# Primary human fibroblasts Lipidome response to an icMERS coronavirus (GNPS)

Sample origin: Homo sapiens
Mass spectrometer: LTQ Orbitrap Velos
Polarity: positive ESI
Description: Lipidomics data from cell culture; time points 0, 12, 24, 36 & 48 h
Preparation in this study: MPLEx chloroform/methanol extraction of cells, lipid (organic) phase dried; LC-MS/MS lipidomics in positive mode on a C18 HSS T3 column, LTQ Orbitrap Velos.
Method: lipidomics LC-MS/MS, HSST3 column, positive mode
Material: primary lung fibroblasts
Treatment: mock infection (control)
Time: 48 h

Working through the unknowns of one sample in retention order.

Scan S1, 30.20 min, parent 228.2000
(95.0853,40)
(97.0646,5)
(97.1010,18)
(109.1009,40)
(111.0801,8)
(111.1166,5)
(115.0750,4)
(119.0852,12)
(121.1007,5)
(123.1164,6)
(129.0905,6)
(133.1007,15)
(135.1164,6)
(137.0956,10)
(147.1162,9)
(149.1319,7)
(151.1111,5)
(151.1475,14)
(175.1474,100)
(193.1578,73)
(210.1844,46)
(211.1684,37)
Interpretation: No formula scored well. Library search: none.

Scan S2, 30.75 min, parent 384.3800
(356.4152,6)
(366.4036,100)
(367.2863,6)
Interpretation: Ion formula probably C24H50NO2+. This scan alone may not settle the call. Some main peaks are unassigned, so the spectrum may be mixed.

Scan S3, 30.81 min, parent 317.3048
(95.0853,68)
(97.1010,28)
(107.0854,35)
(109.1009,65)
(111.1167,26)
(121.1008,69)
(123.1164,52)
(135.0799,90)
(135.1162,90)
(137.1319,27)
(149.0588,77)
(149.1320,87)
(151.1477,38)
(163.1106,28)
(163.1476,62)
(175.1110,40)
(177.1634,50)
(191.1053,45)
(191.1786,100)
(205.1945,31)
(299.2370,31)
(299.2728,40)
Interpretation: Low-mass fragments fit 111.1167 C8H15+, 109.1009 C8H13+, 107.0854 C8H11+, 97.1010 C7H13+, 95.0853 C7H11+. Tentative formulas, best first: C19H41O3+ 0.16. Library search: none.

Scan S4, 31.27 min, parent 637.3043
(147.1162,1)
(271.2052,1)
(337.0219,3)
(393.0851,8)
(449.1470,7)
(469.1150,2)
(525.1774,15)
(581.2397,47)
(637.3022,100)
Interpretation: Ion formula probably C33H51O8P2+. Confidence 0.61.
Assigned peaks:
  393.0851: C15H23O8P2+
  449.1470: C19H31O8P2+ loss of C14H20
  469.1150: C21H27O8P2+ loss of C12H24
  525.1774: C25H35O8P2+ loss of C8H16
  581.2397: C29H43O8P2+ loss of C4H8
  637.3022: C33H51O8P2+ (precursor)
Chance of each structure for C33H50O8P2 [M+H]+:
  CC(C)(C)c1ccc(OP2(=O)OCC3(CO2)COP(=O)(Oc2ccc(C(C)(C)C)cc2C(C)(C)C)OC3)c(C(C)(C)C)c1 (0.24)
  other (0.76)

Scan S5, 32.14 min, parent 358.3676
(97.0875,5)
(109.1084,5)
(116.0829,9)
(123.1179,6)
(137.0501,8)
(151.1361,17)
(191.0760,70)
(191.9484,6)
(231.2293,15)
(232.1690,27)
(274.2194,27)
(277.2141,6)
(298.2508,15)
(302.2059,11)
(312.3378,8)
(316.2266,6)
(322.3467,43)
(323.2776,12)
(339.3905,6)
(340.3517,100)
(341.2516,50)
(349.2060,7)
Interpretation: Ion formula probably C22H48NO2+.

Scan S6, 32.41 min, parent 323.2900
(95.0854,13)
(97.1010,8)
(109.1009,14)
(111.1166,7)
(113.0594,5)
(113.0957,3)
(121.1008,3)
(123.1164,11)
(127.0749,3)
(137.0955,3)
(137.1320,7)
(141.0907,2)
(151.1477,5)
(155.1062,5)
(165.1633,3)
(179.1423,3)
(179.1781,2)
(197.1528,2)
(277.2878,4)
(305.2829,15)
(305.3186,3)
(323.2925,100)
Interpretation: Ion formula probably C21H39O2+. Confidence 0.78.
Assigned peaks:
  95.0854: C7H11+
  97.1010: C7H13+
  109.1009: C8H13+
  111.1166: C8H15+
  113.0594: C6H9O2+
  113.0957: C7H13O+
  121.1008: C9H13+
  123.1164: C9H15+
  127.0749: C7H11O2+ loss of C14H28
  137.0955: C9H13O+ loss of C12H26O
  137.1320: C10H17+ loss of C11H22O2
  141.0907: C8H13O2+ loss of C13H26
  151.1477: C11H19+ loss of C10H20O2
  155.1062: C9H15O2+ loss of C12H24
  165.1633: C12H21+ loss of C9H18O2
  179.1423: C12H19O+ loss of C9H20O
  179.1781: C13H23+ loss of C8H16O2
  197.1528: C12H21O2+ loss of C9H18
  277.2878: C20H37+ loss of CH2O2
  305.2829: C21H37O+ loss of H2O
  323.2925: C21H39O2+ (precursor)

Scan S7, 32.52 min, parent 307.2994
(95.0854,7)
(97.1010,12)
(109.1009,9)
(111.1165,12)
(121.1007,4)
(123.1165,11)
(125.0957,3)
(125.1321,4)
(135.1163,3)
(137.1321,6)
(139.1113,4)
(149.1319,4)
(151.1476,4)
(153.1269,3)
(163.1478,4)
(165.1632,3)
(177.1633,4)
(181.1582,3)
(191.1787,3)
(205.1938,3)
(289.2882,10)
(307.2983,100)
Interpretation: The ion is C21H39O+. Confidence 1.00.
Assigned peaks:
  95.0854: C7H11+
  97.1010: C7H13+
  109.1009: C8H13+ loss of C13H26O
  111.1165: C8H15+ loss of C13H24O
  121.1007: C9H13+ loss of C12H26O
  123.1165: C9H15+ loss of C12H24O
  125.0957: C8H13O+ loss of C13H26
  125.1321: C9H17+ loss of C12H22O
  135.1163: C10H15+ loss of C11H24O
  137.1321: C10H17+ loss of C11H22O
  139.1113: C9H15O+ loss of C12H24
  149.1319: C11H17+ loss of C10H22O
  151.1476: C11H19+ loss of C10H20O
  153.1269: C10H17O+ loss of C11H22
  163.1478: C12H19+ loss of C9H20O
  165.1632: C12H21+ loss of C9H18O
  177.1633: C13H21+ loss of C8H18O
  181.1582: C12H21O+ loss of C9H18
  191.1787: C14H23+ loss of C7H16O
  205.1938: C15H25+ loss of C6H14O
  289.2882: C21H37+ loss of H2O
  307.2983: C21H39O+ (precursor)

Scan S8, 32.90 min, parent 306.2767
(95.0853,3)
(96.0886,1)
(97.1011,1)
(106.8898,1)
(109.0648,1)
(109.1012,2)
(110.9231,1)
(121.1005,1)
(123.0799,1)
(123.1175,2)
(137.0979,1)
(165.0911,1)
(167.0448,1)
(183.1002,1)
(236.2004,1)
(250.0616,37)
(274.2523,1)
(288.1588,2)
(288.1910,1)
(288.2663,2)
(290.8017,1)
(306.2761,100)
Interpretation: Low-mass fragments fit 109.1012 C8H13+, 95.0853 C7H11+. No formula scored well. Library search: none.

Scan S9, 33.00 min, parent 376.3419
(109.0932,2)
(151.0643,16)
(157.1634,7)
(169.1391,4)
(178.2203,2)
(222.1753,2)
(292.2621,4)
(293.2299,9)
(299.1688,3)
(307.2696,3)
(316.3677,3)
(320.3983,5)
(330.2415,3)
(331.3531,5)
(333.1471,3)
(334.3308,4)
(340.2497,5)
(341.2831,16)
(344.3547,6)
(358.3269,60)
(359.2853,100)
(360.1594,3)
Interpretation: Ion formula probably C21H46NO4+.

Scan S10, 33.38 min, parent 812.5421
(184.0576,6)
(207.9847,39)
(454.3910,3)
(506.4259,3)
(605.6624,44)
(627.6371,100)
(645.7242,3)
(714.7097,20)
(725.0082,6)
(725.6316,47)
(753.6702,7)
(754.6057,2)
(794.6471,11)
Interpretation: Ion formula probably C44H79NO10P+. Some main peaks are unassigned, so the spectrum may be mixed.

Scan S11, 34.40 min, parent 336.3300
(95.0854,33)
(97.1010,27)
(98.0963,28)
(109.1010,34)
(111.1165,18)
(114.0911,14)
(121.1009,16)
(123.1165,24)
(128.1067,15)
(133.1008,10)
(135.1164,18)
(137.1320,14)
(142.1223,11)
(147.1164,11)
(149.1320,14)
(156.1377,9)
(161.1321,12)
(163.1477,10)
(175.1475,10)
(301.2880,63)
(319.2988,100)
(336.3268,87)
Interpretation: Low-mass fragments fit 135.1164 C10H15+, 133.1008 C10H13+, 123.1165 C9H15+, 121.1009 C9H13+, 111.1165 C8H15+, 109.1010 C8H13+, 98.0963 C6H12N+, 97.1010 C7H13+, 95.0854 C7H11+. No formula scored well. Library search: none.

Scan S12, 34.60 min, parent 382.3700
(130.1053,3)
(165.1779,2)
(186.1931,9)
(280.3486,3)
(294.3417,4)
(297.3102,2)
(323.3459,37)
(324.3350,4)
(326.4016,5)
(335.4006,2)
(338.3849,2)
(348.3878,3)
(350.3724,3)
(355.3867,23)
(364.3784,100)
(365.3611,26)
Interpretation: Ion formula probably C24H48NO2+. This scan alone may not settle the call.

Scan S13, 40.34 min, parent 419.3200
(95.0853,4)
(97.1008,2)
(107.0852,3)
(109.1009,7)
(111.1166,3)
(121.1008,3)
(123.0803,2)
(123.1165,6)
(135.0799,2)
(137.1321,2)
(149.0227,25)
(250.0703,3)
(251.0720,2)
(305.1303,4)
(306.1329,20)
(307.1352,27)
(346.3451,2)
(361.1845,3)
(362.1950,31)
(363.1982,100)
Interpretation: Low-mass fragments fit 123.1165 C9H15+, 109.1009 C8H13+. No formula scored well. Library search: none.

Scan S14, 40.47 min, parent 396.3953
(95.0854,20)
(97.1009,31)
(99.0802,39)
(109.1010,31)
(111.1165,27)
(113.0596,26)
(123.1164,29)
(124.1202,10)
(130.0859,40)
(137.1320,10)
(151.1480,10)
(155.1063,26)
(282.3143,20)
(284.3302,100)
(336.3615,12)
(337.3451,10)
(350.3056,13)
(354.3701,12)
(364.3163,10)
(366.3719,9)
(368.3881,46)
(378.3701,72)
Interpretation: Low-mass fragments fit 151.1480 C11H19+, 137.1320 C10H17+, 123.1164 C9H15+, 111.1165 C8H15+, 109.1010 C8H13+, 97.1009 C7H13+, 95.0854 C7H11+. No formula scored well. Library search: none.

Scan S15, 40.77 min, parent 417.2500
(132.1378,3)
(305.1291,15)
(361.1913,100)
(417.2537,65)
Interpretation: Ion formula probably C23H29N8+. This scan alone may not settle the call.

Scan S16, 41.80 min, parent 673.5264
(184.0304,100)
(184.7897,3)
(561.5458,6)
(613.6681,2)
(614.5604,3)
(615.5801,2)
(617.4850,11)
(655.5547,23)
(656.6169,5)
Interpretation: Tentative formulas, best first: C37H74N2O6P+ 0.08. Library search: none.

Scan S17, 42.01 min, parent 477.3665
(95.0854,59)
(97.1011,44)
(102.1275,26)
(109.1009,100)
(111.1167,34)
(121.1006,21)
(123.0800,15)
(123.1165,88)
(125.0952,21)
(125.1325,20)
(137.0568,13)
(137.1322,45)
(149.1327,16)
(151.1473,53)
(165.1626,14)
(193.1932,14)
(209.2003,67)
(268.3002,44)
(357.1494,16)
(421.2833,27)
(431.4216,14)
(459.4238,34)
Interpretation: Low-mass fragments fit 149.1327 C11H17+, 137.1322 C10H17+, 125.1325 C9H17+, 123.1165 C9H15+, 121.1006 C9H13+, 111.1167 C8H15+, 109.1009 C8H13+, 102.1275 C6H16N+, 97.1011 C7H13+, 95.0854 C7H11+. Tentative formulas, best first: C28H49N2O4+ 0.39. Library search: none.

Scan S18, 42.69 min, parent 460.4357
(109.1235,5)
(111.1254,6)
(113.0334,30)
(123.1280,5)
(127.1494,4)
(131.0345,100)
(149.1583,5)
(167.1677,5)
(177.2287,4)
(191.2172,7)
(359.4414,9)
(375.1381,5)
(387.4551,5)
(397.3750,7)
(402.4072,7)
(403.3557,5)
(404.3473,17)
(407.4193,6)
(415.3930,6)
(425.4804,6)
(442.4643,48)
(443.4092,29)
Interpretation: Precursor loses NH3 to 443.4092. Low-mass fragments fit 113.0334 C4H5N2O2+. No formula scored well. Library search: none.

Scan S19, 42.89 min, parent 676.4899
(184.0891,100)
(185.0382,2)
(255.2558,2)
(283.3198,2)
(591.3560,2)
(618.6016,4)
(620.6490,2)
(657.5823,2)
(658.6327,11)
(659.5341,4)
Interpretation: Tentative formulas, best first: C36H71NO8P+ 0.11. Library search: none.

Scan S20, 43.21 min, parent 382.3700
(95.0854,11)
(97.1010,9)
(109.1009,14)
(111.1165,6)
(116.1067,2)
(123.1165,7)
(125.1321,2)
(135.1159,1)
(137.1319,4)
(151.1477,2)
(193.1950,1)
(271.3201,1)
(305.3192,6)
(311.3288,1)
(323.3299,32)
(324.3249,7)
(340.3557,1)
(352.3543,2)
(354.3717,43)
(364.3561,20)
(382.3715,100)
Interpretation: Tentative formulas, best first: C24H48NO2+ 0.81. Top candidate: [M+H]+ of C24H47NO2. If C24H48NO2+: main product ions: 364.3561 C24H46NO+, 354.3717 C23H48NO+, 352.3543 C23H46NO+, 324.3249 C21H42NO+, 323.3299 C22H43O+, 305.3192 C22H41+, 151.1477 C11H19+, 137.1319 C10H17+, 125.1321 C9H17+, 123.1165 C9H15+, 116.1067 C6H14NO+, 111.1165 C8H15+, 109.1009 C8H13+, 97.1010 C7H13+, 95.0854 C7H11+. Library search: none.

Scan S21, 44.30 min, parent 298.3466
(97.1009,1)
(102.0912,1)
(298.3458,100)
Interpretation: Ion formula probably C20H44N+. Class: Organonitrogen compounds. Confidence 0.81.
Assigned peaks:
  97.1009: C7H13+
  298.3458: C20H44N+ (precursor)

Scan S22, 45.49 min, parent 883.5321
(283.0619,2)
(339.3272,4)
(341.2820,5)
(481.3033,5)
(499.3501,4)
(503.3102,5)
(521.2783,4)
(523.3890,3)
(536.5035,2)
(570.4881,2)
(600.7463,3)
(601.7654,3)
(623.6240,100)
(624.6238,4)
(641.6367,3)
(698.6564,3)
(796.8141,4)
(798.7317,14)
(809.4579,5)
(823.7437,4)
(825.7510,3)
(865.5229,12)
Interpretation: Ion formula probably C47H80O13P+. This scan alone may not settle the call. Some main peaks are unassigned, so the spectrum may be mixed.
